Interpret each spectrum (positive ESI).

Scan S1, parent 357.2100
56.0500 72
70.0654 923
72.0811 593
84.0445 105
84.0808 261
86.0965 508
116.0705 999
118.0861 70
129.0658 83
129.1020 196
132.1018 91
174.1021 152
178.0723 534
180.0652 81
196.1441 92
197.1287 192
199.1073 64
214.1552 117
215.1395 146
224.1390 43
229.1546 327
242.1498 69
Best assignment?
Small ions: 174.1021 C10H12N3+, 129.0658 C5H9N2O2+, 118.0861 C5H12NO2+, 116.0705 C5H10NO2+, 86.0965 C5H12N+, 84.0808 C5H10N+, 84.0445 C4H6NO+, 72.0811 C4H10N+, 70.0654 C4H8N+, 56.0500 C3H6N+. Possible markers: 86.0965 (leucine or isoleucine immonium), 84.0808 (lysine or pipecolate immonium), 70.0654 (proline immonium). Retention time: 1.7 min.

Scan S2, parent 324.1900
189.1024 46 [C11H13N2O+ (C5H13NO3 lost)]
207.1128 999 [C11H15N2O2+ (C5H11NO2 lost)]
208.1161 117
306.1807 64 [C16H24N3O3+ (H2O lost)]
Best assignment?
Tentative composition C16H26N3O4+. Retention time: 1.7 min.

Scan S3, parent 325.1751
55.0547 49 [C4H7+]
70.0654 30 [C4H8N+]
83.0492 27 [C5H7O+]
84.0809 25 [C5H10N+]
86.0965 81 [C5H12N+]
101.0597 87 [C5H9O2+]
107.0603 27 [C6H7N2+]
186.1122 70 [C9H16NO3+ (C7H9NO2 lost)]
189.1022 40 [C11H13N2O+ (C5H12O4 lost)]
207.1127 608 [C11H15N2O2+ (C5H10O3 lost)]
208.1162 76
225.1235 56 [C11H17N2O3+ (C5H8O2 lost)]
325.1753 999 [C16H25N2O5+ precursor]
Identity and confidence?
The ion is C16H25N2O5+. A better scan would help confirm this. Retention time: 1.7 min.

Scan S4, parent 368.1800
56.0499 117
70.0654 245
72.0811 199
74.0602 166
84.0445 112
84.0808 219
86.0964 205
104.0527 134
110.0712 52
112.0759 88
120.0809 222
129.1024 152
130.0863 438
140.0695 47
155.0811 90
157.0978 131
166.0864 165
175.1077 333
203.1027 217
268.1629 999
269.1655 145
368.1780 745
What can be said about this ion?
Small ions: 120.0809 C8H10N+, 112.0759 C6H10NO+, 86.0964 C5H12N+, 84.0808 C5H10N+, 84.0445 C4H6NO+, 74.0602 C3H8NO+, 72.0811 C4H10N+, 70.0654 C4H8N+, 56.0499 C3H6N+. Possible markers: 120.0809 (phenylalanine immonium), 86.0964 (leucine or isoleucine immonium), 84.0808 (lysine or pipecolate immonium). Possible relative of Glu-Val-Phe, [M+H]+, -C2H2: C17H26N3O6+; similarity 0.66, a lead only. Retention time: 1.7 min.

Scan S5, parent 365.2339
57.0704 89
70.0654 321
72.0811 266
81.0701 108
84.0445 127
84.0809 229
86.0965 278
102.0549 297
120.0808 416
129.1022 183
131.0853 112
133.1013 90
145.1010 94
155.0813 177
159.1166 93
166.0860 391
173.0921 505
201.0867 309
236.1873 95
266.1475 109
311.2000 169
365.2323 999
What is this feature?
Small ions: 159.1166 C12H15+, 145.1010 C11H13+, 133.1013 C10H13+, 131.0853 C10H11+, 120.0808 C8H10N+, 102.0549 C4H8NO2+, 86.0965 C5H12N+, 84.0809 C5H10N+, 84.0445 C4H6NO+, 81.0701 C6H9+, 72.0811 C4H10N+, 70.0654 C4H8N+, 57.0704 C4H9+. Possible markers: 120.0808 (phenylalanine immonium), 86.0965 (leucine or isoleucine immonium), 84.0809 (lysine or pipecolate immonium). Retention time: 1.7 min.

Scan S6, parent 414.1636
70.0654 999 [C4H8N+]
72.0811 247 [C4H10N+]
84.0445 60 [C4H6NO+]
84.0809 228 [C5H10N+]
86.0965 548 [C5H12N+]
109.0284 158 [C6H5O2+]
116.0707 186 [C5H10NO2+]
129.1020 138 [C6H13N2O+]
136.0618 140
141.0653 90 [C6H9N2O2+]
148.0757 147 [C9H10NO+]
166.0869 216 [C9H12NO2+]
187.1079 98 [C8H15N2O3+]
194.0805 245 [C10H12NO3+]
207.1103 566 [C9H16N2NaO2+]
208.1131 50
213.0733 126 [C8H14NaO5+]
225.0735 333 [C9H14NaO5+ (C10H11N3O lost)]
229.1546 805 [C11H21N2O3+ (C8H4NNaO3 lost)]
230.0423 957 [C10H9NNaO4+ (C9H16N2O2 lost)]
231.0460 151
271.1436 56 [C16H19N2O2+ (C3H6NNaO4 lost)]
Best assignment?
Tentatively Phe-Glu-Pro, NC(Cc1ccccc1)C(=O)NC(CCC(=O)O)C(=O)N1CCCC1C(=O)O or a related isomer (C19H25N3O6, [M+Na]+). Another ion of the same compound would help confirm this. Retention time: 1.7 min.

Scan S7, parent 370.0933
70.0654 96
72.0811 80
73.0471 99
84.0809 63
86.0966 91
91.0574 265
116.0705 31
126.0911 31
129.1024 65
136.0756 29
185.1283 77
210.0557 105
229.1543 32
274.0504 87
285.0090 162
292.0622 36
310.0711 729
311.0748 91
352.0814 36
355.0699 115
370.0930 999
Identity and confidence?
Neutral losses: C2H4O2 to 310.0711. Small ions: 86.0966 C5H12N+, 84.0809 C5H10N+, 72.0811 C4H10N+, 70.0654 C4H8N+. Formula candidates: C14H21NNaO7S+ (72% of fragment height). Retention time: 1.7 min.

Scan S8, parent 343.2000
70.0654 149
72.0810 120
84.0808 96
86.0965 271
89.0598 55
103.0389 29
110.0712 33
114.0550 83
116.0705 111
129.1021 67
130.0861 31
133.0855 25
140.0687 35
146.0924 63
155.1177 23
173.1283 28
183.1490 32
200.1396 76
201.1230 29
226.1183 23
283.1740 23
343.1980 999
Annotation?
Small ions: 116.0705 C5H10NO2+, 114.0550 C5H8NO2+, 103.0389 C4H7O3+, 89.0598 C4H9O2+, 86.0965 C5H12N+, 84.0808 C5H10N+, 72.0810 C4H10N+, 70.0654 C4H8N+. Possible markers: 89.0598 (polyethylene glycol unit), 86.0965 (leucine or isoleucine immonium), 84.0808 (lysine or pipecolate immonium). Formula candidates: C20H27N2O3+ (81% of fragment height). Retention time: 1.7 min.

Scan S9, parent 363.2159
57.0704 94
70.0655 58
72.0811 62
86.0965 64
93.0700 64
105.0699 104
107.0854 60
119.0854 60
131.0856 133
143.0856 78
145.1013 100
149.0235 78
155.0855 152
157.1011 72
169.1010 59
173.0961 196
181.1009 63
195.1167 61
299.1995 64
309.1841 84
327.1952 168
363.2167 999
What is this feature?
Neutral losses: 2 H2O to 327.1952, 3 H2O to 309.1841, CH2O2 + H2O to 299.1995. Small ions: 169.1010 C13H13+, 157.1011 C12H13+, 155.0855 C12H11+, 145.1013 C11H13+, 143.0856 C11H11+, 131.0856 C10H11+, 119.0854 C9H11+, 107.0854 C8H11+, 105.0699 C8H9+, 93.0700 C7H9+, 86.0965 C5H12N+, 72.0811 C4H10N+, 70.0655 C4H8N+, 57.0704 C4H9+. Possible markers: 86.0965 (leucine or isoleucine immonium), 70.0655 (proline immonium). Retention time: 1.7 min.

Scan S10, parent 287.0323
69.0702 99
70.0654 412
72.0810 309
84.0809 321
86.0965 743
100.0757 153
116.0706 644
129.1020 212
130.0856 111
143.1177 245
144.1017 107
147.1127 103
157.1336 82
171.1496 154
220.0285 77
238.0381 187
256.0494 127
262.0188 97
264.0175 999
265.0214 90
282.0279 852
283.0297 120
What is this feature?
Small ions: 86.0965 C5H12N+, 84.0809 C5H10N+, 72.0810 C4H10N+, 70.0654 C4H8N+, 69.0702 C5H9+. Possible markers: 86.0965 (leucine or isoleucine immonium), 84.0809 (lysine or pipecolate immonium), 70.0654 (proline immonium). Retention time: 1.7 min.

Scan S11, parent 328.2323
70.0654 270
72.0810 369
84.0808 137
86.0965 999
87.0997 77
89.0597 580 [C4H9O2+]
98.9840 136
116.0705 751
117.0738 47
129.1020 88
133.0858 375 [C6H13O3+ (C8H21NO4 lost)]
136.0754 79
152.0818 68
177.1121 132 [C8H17O4+ (C6H17NO3 lost)]
185.1646 470
187.1165 65
213.1598 188
264.0168 99
282.0278 89
283.1745 614 [C12H27O7+ (C2H7N lost)]
284.1781 79
328.2286 63
Best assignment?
Tentative composition C14H34NO7+. Retention time: 1.7 min.

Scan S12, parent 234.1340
57.0704 61 [C4H9+ (C6H11NO5 lost)]
72.0447 72 [C3H6NO+ (C7H14O4 lost)]
85.0650 47 [C5H9O+ (C5H11NO4 lost)]
86.0965 116 [C5H12N+ (C5H8O5 lost)]
88.0393 75 [C3H6NO2+ (C7H14O3 lost)]
100.0393 90 [C4H6NO2+ (C6H14O3 lost)]
104.0705 999 [C4H10NO2+ (C6H10O3 lost)]
130.0499 54 [C5H8NO3+ (C5H12O2 lost)]
134.0603 41 [C8H8NO+ (C2H12O4 lost)]
146.1178 74 [C7H16NO2+ (C3H4O3 lost)]
151.0754 107 [C9H11O2+ (CH9NO3 lost)]
169.0861 69 [C9H13O3+ (CH7NO2 lost)]
173.1288 51
179.1070 59
184.0968 64 [C9H14NO3+ (CH6O2 lost)]
191.0811 43
198.1122 45 [C10H16NO3+ (2 H2O lost)]
202.1073 96 [C9H16NO4+ (CH4O lost)]
216.1233 119 [C10H18NO4+ (H2O lost)]
217.1062 51 [C10H17O5+ (NH3 lost)]
234.1328 140 [C10H20NO5+ precursor]
Annotation?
Tentatively Methyl pantothenate, COC(=O)CCNC(=O)C(O)C(C)(C)CO (C10H19NO5, [M+H]+). Retention time: 1.7 min.
Chance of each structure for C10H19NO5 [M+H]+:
  Methyl pantothenate, COC(=O)CCNC(=O)C(O)C(C)(C)CO (56%)
  not listed (44%)

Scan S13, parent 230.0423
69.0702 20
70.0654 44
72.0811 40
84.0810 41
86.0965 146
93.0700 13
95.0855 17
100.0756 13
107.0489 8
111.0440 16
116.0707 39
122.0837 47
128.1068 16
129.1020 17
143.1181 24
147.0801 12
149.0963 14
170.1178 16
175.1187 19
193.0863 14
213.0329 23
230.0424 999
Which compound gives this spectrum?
Tentative composition C10H9NNaO4+. Another ion of the same compound would help confirm this. Retention time: 1.6 min.

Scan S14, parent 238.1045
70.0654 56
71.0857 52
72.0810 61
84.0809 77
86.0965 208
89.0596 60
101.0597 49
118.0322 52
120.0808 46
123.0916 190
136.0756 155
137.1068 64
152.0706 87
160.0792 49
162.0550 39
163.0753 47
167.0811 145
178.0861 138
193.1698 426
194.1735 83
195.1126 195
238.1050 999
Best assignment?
Tentative composition C10H17NNaO4+. Another ion of the same compound would help confirm this. Retention time: 1.7 min.

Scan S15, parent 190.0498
105.9629 103
162.0550 999 [C9H8NO2+ (CO lost)]
163.0585 111
Best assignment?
Tentatively Kynurenic acid, O=C(O)c1cc(=O)c2ccccc2[nH]1 or a related isomer (C10H7NO3, [M+H]+). Likely class: Quinolines and derivatives. Retention time: 1.7 min.
Chance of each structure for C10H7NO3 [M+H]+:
  Kynurenic acid, O=C(O)c1cc(=O)c2ccccc2[nH]1 (27%)
  8-hydroxy-2-quinolinecarboxylic acid, O=C(O)c1ccc2cccc(O)c2n1 (5%)
  not listed (68%)

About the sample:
Sample origin: Rattus norvegicus
Instrument: Q Exactive
Material: feces
Data set: ONR RatStudy
Keywords: Sleep Deprivation
MassIVE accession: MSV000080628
